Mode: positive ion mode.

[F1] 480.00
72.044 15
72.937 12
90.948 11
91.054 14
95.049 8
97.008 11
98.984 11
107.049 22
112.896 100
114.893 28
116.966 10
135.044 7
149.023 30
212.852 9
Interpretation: Reads as inorganic or metal-containing ion. A better scan would help confirm this. Eluted at 1.4 min.

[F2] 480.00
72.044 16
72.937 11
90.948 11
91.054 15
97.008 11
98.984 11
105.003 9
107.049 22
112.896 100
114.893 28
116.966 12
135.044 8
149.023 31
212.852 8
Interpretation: Reads as inorganic or metal-containing ion. A better scan would help confirm this. Eluted at 1.4 min.

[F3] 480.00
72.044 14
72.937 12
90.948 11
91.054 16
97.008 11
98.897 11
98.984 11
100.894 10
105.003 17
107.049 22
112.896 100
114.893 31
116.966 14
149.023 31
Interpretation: Reads as inorganic or metal-containing ion. A better scan would help confirm this. Eluted at 1.4 min.

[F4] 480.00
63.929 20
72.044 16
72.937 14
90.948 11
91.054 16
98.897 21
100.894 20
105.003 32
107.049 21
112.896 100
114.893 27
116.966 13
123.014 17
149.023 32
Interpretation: Reads as inorganic or metal-containing ion. A better scan would help confirm this. Eluted at 1.4 min.

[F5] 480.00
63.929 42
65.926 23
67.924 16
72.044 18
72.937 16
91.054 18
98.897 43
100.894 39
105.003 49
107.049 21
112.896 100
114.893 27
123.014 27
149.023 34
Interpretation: Reads as inorganic or metal-containing ion. Eluted at 1.4 min.

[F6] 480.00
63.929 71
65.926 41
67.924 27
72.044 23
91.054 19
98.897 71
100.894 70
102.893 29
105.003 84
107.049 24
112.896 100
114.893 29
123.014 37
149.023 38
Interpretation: Reads as inorganic or metal-containing ion. Eluted at 1.4 min.

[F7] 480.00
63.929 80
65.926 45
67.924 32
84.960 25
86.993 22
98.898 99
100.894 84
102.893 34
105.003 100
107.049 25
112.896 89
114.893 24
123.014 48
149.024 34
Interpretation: Reads as inorganic or metal-containing ion. Eluted at 1.4 min.

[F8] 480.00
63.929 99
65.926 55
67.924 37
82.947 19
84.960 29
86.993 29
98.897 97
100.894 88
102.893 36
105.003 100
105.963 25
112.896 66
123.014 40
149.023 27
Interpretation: Reads as inorganic or metal-containing ion. Eluted at 1.4 min.

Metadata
Study organism: Water
Preparation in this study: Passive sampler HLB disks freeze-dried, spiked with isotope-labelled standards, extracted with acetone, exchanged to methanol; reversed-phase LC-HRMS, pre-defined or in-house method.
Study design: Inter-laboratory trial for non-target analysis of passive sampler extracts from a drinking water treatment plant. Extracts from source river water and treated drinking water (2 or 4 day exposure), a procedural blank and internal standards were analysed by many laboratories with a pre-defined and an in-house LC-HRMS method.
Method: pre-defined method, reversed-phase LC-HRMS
Material: river water passive sampler extract
Repository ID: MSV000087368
